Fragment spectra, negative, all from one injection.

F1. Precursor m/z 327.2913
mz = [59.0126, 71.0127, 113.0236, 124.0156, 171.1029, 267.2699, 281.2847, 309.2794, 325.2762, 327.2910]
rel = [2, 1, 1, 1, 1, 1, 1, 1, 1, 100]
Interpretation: Composition C20H39O3-; not identified further. Energy setting: 27.5.

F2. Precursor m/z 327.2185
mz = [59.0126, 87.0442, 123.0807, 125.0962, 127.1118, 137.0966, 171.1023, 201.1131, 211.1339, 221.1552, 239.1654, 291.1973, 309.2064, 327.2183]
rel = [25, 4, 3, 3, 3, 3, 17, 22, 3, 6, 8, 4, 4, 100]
assignment = ["", "", "", "", "", "C9H13O-", "C9H15O3-", "C10H17O4-", "C12H19O3-", "C14H21O2-", "C14H23O3- loss of C4H8O2", "C18H27O3- loss of 2 H2O", "", "C18H31O5- precursor"]
Interpretation: Composition C18H31O5-; not identified further. Confidence 1.00. Energy setting: 27.5.

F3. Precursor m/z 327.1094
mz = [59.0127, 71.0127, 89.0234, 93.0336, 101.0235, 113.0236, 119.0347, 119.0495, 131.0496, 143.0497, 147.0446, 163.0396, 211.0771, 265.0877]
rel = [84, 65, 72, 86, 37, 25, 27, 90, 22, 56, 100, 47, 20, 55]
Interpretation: Candidate ion formulas, none certain: C16H15N4O4- (78% of fragment height). Energy setting: 27.5.

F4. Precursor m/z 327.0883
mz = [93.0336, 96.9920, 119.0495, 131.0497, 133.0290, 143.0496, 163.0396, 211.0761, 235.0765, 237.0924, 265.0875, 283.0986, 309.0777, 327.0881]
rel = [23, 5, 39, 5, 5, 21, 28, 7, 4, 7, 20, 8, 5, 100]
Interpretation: The ion at 163.0396 would be the monomer if this is a proton-bound dimer. Losses from the precursor: H2O to 309.0777, CO2 to 283.0986. Energy setting: 27.5.

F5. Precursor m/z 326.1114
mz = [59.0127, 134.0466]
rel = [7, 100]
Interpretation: Likely Adenosine, Nc1ncnc2c1ncn2C1OC(CO)C(O)C1O (C10H13N5O4, [M+CH3COO]-). Confidence 0.72. Energy setting: 27.5.
Chance of each structure for C10H13N5O4 [M+CH3COO]-: Adenosine, Nc1ncnc2c1ncn2C1OC(CO)C(O)C1O (0.72); something else (0.28)

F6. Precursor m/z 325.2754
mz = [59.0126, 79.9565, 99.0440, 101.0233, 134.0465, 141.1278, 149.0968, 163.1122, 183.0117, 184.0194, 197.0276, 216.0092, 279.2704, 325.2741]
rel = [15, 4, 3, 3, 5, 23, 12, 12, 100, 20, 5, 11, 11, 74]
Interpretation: Best ion formula, uncertain: C20H37O3-. Energy setting: 27.5.

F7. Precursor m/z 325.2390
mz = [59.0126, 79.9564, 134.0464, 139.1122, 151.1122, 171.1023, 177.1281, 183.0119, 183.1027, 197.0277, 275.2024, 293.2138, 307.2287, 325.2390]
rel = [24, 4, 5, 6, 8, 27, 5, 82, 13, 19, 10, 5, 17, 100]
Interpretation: C19H33O4-; most likely C19H34O4 as [M-H]-. No structure assigned. Energy setting: 27.5.

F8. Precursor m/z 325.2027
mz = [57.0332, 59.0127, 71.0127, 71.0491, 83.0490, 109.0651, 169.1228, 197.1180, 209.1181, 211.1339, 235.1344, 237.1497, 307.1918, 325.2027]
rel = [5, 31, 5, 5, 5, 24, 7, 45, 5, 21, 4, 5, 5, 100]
assignment = ["", "", "", "", "", "", "", "C11H17O3-", "C12H17O3-", "C12H19O3-", "C14H19O3- loss of C4H10O2", "C14H21O3- loss of C4H8O2", "C18H27O4- loss of H2O", "C18H29O5- precursor"]
Interpretation: Tentatively the lipid FA 18:3;O3 (C18H30O5, [M-H]-). Confidence 0.66. Energy setting: 27.5.

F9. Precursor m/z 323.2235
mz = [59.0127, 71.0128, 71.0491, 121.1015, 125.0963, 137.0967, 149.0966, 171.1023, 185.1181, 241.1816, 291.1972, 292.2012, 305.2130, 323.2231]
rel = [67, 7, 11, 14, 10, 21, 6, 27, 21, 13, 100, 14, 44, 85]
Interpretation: Losses from the precursor: H2O to 305.2130, CH4O to 291.1972. Energy setting: 27.5.

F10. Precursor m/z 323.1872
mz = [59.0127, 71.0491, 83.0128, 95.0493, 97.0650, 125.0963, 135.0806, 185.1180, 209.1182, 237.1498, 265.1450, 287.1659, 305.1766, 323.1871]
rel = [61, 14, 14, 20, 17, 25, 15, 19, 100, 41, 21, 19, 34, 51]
assignment = ["", "", "", "", "", "", "", "C10H17O3-", "C12H17O3-", "C14H21O3- loss of C4H6O2", "C15H21O4- loss of C3H6O", "C18H23O3- loss of 2 H2O", "C18H25O4- loss of H2O", "C18H27O5- precursor"]
Interpretation: Tentatively the lipid FA 18:4;O3 (C18H28O5, [M-H]-). Confidence 0.51. Energy setting: 27.5.

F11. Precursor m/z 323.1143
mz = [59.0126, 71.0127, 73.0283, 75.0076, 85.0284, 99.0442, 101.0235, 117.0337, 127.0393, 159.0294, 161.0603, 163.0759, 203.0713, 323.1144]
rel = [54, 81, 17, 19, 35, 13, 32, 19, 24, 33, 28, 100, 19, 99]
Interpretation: Composition C16H19O7-; not identified further. Energy setting: 27.5.

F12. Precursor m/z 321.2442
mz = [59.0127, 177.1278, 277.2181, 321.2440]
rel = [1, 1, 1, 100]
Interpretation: Best ion formula, uncertain: C20H33O3-. Energy setting: 27.5.

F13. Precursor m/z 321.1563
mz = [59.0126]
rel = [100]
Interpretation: Candidate ion formulas, none certain: C15H21N4O4- (73% of fragment height). Energy setting: 27.5.

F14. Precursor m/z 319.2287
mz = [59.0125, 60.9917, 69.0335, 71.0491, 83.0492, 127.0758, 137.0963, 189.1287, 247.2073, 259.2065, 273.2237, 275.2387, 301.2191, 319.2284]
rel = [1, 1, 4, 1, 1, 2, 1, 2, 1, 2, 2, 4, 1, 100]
assignment = ["", "", "", "", "", "C7H11O2-", "", "C13H17O-", "C17H27O- loss of C3H4O2", "C18H27O- loss of C2H4O2", "C19H29O- loss of CH2O2", "C19H31O- loss of CO2", "C20H29O2- loss of H2O", "C20H31O3- precursor"]
Interpretation: Composition C20H31O3-; not identified further. Confidence 0.97. Energy setting: 27.5.

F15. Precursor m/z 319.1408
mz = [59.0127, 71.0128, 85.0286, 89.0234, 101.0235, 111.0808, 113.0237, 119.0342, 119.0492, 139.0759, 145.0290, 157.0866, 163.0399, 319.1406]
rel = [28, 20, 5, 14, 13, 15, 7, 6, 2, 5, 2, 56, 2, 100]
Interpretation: Candidate ion formulas, none certain: C15H19N4O4- (95% of fragment height). Energy setting: 27.5.

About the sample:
Source given for the study: Solidago canadensis
Mass spectrometer: Q Exactive
Data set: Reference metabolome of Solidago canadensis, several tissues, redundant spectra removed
